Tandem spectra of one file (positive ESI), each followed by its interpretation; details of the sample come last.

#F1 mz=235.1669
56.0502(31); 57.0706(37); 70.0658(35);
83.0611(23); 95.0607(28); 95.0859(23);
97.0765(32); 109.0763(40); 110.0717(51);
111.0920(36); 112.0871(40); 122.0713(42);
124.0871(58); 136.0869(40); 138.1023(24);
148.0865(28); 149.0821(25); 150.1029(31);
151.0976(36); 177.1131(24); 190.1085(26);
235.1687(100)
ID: Mass differences fit C2H7N to 190.1085. By mass alone: 124.0871 C6H10N3+, 122.0713 C6H8N3+, 110.0717 C5H8N3+. Commonly read as 110.0717 (histidine immonium), though other structures fit. tR 5.1 min.

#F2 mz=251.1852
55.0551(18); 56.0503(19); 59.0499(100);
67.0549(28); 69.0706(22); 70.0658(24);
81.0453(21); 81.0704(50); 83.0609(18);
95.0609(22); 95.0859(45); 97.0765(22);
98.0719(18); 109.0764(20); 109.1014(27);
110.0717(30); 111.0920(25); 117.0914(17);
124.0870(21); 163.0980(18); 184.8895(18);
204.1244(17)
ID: By mass alone: 111.0920 C6H11N2+, 110.0717 C5H8N3+, 81.0704 C6H9+. Commonly read as 110.0717 (histidine immonium), though other structures fit. tR 5.1 min.

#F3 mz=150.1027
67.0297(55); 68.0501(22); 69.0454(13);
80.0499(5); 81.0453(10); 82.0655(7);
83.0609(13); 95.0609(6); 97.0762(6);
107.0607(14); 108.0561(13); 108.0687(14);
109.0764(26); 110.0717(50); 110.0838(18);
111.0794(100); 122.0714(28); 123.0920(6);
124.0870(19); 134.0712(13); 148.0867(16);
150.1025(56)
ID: Peaks explained: 122.0714 C6H8N3+, 110.0717 C5H8N3+, 67.0297 C3H3N2+. C8H12N3+; most likely C8H11N3 as [M+H]+. No structure assigned. (p = 0.88). tR 5.1 min.

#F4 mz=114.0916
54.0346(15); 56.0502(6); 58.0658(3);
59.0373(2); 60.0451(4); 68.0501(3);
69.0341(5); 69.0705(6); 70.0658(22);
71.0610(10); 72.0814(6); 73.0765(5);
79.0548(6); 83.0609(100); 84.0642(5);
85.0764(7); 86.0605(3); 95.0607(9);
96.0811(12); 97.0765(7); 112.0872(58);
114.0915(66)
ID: Fragment formulas: 96.0811 C6H10N+, 70.0658 C4H8N+, 54.0346 C3H4N+. C6H12NO+; most likely C6H11NO as [M+H]+. No structure assigned. Some main peaks are unassigned, so the spectrum may be mixed. tR 5.1 min.

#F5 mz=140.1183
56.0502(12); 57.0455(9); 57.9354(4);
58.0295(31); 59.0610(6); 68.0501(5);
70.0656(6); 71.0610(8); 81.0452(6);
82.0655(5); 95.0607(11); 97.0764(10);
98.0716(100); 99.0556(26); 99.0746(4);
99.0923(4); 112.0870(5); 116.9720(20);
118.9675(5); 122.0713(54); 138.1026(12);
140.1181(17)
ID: Peaks explained: 98.0716 C4H8N3+, 56.0502 C3H6N+. C7H14N3+; most likely C7H13N3 as [M+H]+. No structure assigned. tR 5.1 min.

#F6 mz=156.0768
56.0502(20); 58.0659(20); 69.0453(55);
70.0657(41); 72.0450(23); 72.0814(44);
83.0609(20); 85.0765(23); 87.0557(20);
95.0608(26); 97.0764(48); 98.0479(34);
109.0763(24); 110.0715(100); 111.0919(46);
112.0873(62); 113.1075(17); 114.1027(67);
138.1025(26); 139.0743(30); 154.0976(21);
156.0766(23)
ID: Peaks explained: 112.0873 C5H10N3+, 110.0715 C5H8N3+, 97.0764 C5H9N2+, 72.0814 C4H10N+, 70.0657 C4H8N+, 69.0453 C3H5N2+. [M+H]+ of C6H9N3O2; best candidate, uncertain: histidine, NC(Cc1c[nH]cn1)C(=O)O. (p = 0.60). tR 5.2 min.
Possible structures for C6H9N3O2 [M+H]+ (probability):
  histidine, NC(Cc1c[nH]cn1)C(=O)O, p=0.60
  something else, p=0.40

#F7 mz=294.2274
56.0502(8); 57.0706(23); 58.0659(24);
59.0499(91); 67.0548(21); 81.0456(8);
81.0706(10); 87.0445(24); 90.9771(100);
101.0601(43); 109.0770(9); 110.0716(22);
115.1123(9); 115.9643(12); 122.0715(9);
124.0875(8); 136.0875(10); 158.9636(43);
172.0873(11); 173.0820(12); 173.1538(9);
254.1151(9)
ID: Best ion formula, uncertain: C14H32NO5+. Another ion of the same compound would help confirm this. (p = 0.55). tR 5.2 min.

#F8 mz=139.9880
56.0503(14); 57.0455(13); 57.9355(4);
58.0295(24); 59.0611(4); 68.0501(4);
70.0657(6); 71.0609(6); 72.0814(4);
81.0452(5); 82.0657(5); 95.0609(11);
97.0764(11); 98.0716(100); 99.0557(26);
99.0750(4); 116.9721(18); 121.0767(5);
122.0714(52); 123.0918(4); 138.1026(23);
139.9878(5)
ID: Unassigned. tR 5.2 min.

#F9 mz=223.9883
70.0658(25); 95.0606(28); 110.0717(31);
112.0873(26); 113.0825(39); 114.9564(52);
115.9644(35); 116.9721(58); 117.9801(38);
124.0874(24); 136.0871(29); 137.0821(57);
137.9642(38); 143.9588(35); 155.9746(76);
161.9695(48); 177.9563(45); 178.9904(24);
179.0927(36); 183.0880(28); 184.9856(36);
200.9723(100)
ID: Unknown. tR 5.2 min.

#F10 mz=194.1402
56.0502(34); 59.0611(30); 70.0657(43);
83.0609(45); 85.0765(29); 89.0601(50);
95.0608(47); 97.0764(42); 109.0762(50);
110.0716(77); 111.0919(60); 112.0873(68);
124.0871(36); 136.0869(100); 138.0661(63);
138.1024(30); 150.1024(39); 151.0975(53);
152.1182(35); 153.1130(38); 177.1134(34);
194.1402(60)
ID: Peaks explained: 136.0869 C7H10N3+, 110.0716 C5H8N3+. Best ion formula, uncertain: C9H16N5+. (p = 0.57). tR 5.2 min.

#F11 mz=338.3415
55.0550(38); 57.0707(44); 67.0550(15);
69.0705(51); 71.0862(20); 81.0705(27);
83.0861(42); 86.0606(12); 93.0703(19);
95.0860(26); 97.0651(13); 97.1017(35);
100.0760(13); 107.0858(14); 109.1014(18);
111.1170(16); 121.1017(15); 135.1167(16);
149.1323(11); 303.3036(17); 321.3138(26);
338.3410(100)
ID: Peaks explained: 83.0861 C6H11+, 69.0705 C5H9+, 57.0707 C4H9+, 55.0550 C4H7+. A weak lead: FA 22:1 amide, C22H43NO, [M+H]+. (p = 0.50). tR 5.2 min.

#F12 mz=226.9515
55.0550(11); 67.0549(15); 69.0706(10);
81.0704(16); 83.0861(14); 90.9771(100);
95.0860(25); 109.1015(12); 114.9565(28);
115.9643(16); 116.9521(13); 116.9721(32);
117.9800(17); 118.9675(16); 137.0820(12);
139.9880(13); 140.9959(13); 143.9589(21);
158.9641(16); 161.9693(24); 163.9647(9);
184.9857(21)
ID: Likely inorganic or metal-containing ion. This scan alone may not settle the call. (p = 0.78). tR 5.2 min.

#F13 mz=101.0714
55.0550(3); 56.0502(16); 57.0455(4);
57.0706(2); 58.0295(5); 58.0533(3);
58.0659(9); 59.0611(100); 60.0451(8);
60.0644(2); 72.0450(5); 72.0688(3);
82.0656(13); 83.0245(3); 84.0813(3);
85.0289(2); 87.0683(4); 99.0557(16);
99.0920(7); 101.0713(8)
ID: Peaks explained: 72.0450 C3H6NO+, 60.0451 C2H6NO+, 59.0611 C2H7N2+, 58.0659 C3H8N+, 58.0295 C2H4NO+, 56.0502 C3H6N+. C4H9N2O+; most likely C4H8N2O as [M+H]+. No structure assigned. (p = 0.82). tR 5.2 min.

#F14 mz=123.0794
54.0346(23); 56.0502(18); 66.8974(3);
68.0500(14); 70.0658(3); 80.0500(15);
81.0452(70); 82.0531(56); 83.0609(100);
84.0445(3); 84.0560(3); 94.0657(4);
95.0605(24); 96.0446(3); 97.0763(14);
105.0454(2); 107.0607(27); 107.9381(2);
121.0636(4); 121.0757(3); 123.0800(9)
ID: By mass alone: 107.0607 C6H7N2+, 83.0609 C4H7N2+, 81.0452 C4H5N2+. tR 5.2 min.

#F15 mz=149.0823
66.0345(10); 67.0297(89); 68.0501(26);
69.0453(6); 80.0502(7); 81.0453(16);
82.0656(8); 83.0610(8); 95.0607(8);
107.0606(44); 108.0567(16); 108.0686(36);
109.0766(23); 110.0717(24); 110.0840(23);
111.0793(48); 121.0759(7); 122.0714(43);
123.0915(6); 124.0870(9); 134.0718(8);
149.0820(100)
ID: Main product ions: 122.0714 C6H8N3+, 107.0606 C6H7N2+, 67.0297 C3H3N2+. C7H9N4+; most likely C7H8N4 as [M+H]+. No structure assigned. (p = 0.75). tR 5.2 min.

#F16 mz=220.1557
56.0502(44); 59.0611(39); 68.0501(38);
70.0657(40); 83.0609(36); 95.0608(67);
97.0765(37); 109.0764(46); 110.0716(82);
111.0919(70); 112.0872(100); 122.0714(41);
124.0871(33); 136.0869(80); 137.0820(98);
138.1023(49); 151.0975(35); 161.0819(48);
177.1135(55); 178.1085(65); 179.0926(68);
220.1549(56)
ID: Fragments: 137.0820 C6H9N4+, 112.0872 C5H10N3+, 110.0716 C5H8N3+. Best ion formula, uncertain: C11H18N5+. (p = 0.52). tR 5.2 min.

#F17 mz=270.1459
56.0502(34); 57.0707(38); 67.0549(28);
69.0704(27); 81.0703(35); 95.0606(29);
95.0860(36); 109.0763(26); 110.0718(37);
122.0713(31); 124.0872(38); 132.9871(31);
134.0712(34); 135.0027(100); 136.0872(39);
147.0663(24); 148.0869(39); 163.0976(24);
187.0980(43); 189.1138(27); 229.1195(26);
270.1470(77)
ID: Mass differences fit C6H10O4 to 124.0872. By mass alone: 148.0869 C8H10N3+, 136.0872 C7H10N3+, 124.0872 C6H10N3+. tR 5.2 min.

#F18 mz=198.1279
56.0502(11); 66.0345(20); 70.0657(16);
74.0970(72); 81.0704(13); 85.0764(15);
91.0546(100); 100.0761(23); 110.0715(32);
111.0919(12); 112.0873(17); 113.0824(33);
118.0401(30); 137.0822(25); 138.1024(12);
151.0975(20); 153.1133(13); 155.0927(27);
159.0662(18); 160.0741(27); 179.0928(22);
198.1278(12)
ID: Assigned ions: 91.0546 C7H7+, 70.0657 C4H8N+, 66.0345 C4H4N+. Best ion formula, uncertain: C14H16N+. Some main peaks are unassigned, so the spectrum may be mixed. tR 5.2 min.

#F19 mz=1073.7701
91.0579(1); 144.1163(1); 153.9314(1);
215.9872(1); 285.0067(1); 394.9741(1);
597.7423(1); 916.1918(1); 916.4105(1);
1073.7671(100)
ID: Likely siloxane background ion. This scan alone may not settle the call. (p = 0.93). tR 5.2 min.

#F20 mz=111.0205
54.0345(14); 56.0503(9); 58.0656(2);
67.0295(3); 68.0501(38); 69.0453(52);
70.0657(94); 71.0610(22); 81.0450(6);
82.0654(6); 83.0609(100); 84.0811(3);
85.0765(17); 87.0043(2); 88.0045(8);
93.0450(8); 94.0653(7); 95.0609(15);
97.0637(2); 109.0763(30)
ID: Unassigned. tR 5.2 min.

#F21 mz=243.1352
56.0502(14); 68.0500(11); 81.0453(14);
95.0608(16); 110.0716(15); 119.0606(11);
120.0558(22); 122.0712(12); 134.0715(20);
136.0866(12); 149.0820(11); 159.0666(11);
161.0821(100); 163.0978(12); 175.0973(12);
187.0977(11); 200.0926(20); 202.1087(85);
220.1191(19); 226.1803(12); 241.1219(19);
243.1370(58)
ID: Ranked ion formulas (unconfirmed): C12H15N6+, score 0.44. By mass alone: 161.0821 C8H9N4+, 134.0715 C7H8N3+, 120.0558 C6H6N3+. tR 5.3 min.

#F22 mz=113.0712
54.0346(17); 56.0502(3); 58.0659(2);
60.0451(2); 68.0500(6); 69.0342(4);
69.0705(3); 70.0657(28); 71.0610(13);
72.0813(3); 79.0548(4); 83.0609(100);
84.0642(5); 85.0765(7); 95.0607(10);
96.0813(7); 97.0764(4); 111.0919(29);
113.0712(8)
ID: Peaks explained: 83.0609 C4H7N2+, 71.0610 C3H7N2+, 70.0657 C4H8N+, 54.0346 C3H4N+. C5H9N2O+; most likely C5H8N2O as [M+H]+. No structure assigned. (p = 0.74). tR 5.3 min.
Possible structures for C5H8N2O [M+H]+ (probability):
  2H-pyrimidin-1-ylmethanol, OCN1C=CC=NC1, p=0.05
  3-(2-oxoethylamino)propanenitrile, N#CCCNCC=O, p=0.05
  something else, p=0.90

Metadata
Source: Mus musculus
MS platform: Q Exactive
Run type: standard
Method: C8 column, positive mode, Q Exactive
Project: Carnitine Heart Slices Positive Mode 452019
